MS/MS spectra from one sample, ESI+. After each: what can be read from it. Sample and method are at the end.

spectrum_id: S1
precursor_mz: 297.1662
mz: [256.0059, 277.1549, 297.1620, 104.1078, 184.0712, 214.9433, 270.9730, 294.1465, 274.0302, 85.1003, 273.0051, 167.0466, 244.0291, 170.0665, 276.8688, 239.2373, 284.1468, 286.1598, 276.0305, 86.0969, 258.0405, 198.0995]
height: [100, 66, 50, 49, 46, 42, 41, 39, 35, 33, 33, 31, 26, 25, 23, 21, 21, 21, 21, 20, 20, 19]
Fragments with one fitting formula: 104.1078 C5H14NO+, 86.0969 C5H12N+. It comes off at 7.2 min.

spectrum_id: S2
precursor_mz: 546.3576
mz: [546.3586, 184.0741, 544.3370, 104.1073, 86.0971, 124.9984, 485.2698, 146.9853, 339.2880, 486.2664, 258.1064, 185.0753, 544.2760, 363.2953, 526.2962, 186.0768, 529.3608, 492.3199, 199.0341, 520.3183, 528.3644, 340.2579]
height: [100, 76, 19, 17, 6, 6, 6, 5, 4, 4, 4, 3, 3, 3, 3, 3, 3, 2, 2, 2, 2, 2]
A weak lead: LPC 20:3, C28H52NO7P, [M+H]+. This scan alone may not settle the call. It comes off at 7.3 min.
Peak formulas, by exact mass: m/z 86.0971 C5H12N+; m/z 104.1073 C5H14NO+; m/z 146.9853 C4H4O4P+; m/z 184.0741 C5H15NO4P+; m/z 546.3586 C28H53NO7P+ precursor

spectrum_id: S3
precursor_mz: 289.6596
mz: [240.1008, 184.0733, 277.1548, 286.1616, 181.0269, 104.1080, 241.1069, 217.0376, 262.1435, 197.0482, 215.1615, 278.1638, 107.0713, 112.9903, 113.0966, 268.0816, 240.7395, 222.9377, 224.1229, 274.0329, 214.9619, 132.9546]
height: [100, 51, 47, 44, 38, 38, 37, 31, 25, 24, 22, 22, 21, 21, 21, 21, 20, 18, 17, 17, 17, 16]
Unknown. It comes off at 7.3 min.

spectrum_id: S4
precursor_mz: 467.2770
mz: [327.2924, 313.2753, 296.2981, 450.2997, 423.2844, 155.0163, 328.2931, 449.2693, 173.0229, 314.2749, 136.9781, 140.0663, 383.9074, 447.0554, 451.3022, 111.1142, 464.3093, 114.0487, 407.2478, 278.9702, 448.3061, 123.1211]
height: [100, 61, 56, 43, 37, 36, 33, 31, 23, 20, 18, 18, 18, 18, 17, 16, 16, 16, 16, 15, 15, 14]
Ion formula probably C22H44O8P+. Another ion of the same compound would help confirm this. It comes off at 7.6 min.

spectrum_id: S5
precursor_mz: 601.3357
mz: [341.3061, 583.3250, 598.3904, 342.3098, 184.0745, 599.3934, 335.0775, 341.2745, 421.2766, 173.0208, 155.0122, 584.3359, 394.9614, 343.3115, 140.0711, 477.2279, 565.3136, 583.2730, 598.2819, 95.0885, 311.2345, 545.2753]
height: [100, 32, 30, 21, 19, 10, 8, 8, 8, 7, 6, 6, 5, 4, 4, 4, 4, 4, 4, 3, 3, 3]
Probably LPI 18:0, C27H53O12P, as [M+H]+. This scan alone may not settle the call. It comes off at 8.0 min.
Peak formulas, by exact mass: m/z 173.0208 C3H10O6P+; m/z 341.3061 C21H41O3+; m/z 583.3250 C27H52O11P+

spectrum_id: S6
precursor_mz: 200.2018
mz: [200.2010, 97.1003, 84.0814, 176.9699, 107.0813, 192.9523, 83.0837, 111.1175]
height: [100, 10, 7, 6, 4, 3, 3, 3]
Ion formula probably C12H26NO+. It comes off at 8.3 min.

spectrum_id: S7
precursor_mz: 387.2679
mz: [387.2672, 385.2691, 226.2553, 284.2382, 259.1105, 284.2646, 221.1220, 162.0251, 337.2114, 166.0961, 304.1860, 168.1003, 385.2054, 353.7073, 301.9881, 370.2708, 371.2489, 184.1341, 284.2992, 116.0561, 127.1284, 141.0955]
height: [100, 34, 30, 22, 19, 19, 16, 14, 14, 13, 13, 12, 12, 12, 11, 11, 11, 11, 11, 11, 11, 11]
Unassigned. It comes off at 8.7 min.

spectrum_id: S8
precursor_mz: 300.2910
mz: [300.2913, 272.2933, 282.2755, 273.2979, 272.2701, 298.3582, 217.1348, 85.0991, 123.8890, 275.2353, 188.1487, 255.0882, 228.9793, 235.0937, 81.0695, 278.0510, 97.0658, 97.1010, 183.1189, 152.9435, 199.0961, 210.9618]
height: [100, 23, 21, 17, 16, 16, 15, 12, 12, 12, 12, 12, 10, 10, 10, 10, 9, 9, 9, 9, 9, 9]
Ion formula probably C18H38NO2+. Some main peaks are unassigned, so the spectrum may be mixed. It comes off at 8.9 min.

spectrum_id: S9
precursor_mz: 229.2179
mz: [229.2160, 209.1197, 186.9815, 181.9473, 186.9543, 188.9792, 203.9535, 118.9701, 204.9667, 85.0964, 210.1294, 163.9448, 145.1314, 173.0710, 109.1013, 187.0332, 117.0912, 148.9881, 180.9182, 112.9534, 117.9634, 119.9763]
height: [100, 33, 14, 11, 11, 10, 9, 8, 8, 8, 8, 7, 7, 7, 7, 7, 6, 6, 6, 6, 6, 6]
Ion formula probably C14H29O2+. This scan alone may not settle the call. It comes off at 8.9 min.

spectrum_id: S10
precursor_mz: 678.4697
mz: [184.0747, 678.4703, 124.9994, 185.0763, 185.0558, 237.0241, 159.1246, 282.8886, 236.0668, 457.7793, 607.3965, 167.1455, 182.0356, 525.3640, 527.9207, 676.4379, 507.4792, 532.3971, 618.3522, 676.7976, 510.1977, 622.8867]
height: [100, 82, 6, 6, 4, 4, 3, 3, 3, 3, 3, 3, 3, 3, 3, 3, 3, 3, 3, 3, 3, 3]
Ion formula probably C35H69NO9P+. This scan alone may not settle the call. It comes off at 9.7 min.
Peak formulas, by exact mass: m/z 124.9994 C2H6O4P+; m/z 184.0747 C5H15NO4P+; m/z 678.4703 C35H69NO9P+ precursor

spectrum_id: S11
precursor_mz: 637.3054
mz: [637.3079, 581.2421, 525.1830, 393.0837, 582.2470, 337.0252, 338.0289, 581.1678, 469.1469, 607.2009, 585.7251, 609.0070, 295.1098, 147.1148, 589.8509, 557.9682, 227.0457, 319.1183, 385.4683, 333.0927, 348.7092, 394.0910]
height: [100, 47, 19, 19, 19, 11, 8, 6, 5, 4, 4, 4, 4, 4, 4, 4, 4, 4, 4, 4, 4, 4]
Mass differences fit C4H8 to 581.2421. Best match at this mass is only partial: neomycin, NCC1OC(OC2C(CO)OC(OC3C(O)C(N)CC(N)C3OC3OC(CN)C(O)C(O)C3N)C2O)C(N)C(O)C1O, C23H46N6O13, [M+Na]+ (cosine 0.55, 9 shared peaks). It comes off at 9.9 min.

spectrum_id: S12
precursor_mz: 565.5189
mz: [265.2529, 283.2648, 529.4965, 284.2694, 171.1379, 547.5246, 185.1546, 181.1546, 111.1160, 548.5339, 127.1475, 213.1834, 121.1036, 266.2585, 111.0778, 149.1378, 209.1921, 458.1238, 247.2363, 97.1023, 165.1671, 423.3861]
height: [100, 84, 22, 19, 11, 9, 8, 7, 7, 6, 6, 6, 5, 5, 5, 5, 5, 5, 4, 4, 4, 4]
Ion formula C36H69O4+; adduct and structure open. This scan alone may not settle the call. It comes off at 10.2 min.
Peak formulas, by exact mass: m/z 97.1023 C7H13+; m/z 127.1475 C9H19+; m/z 171.1379 C10H19O2+; m/z 185.1546 C11H21O2+; m/z 265.2529 C18H33O+; m/z 283.2648 C18H35O2+

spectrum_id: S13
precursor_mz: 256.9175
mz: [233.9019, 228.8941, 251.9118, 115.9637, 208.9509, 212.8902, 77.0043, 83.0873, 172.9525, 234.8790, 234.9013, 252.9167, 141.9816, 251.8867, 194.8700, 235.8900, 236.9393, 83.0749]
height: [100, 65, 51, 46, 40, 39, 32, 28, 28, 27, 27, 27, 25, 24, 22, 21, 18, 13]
Likely inorganic or metal-containing ion. It comes off at 10.4 min.

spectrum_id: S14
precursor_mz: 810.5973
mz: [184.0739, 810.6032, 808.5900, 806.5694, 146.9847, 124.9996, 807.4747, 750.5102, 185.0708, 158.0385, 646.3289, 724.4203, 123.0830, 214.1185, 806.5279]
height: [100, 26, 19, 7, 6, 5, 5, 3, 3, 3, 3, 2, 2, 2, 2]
Likely formula C46H84NO8P ([M+H]+, ion C46H85NO8P+). Likely class: Glycerophospholipids. It comes off at 10.6 min.
Peak formulas, by exact mass: m/z 124.9996 C2H6O4P+; m/z 146.9847 C4H4O4P+; m/z 184.0739 C5H15NO4P+; m/z 810.6032 C46H85NO8P+ precursor

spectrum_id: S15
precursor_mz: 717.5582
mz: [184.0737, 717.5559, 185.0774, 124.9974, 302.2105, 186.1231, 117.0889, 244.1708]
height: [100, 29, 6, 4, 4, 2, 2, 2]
Ion formula probably C39H78N2O7P+. It comes off at 11.1 min.
Peak formulas, by exact mass: m/z 184.0737 C5H15NO4P+; m/z 717.5559 C39H78N2O7P+ precursor

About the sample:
Species: Mus musculus
MS platform: maXis
Study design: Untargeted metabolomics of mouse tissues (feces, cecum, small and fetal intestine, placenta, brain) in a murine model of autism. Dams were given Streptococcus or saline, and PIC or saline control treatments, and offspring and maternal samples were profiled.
Material: fetal intestine
Treatment: saline control
Dataset: CalTech murine model autism study
MassIVE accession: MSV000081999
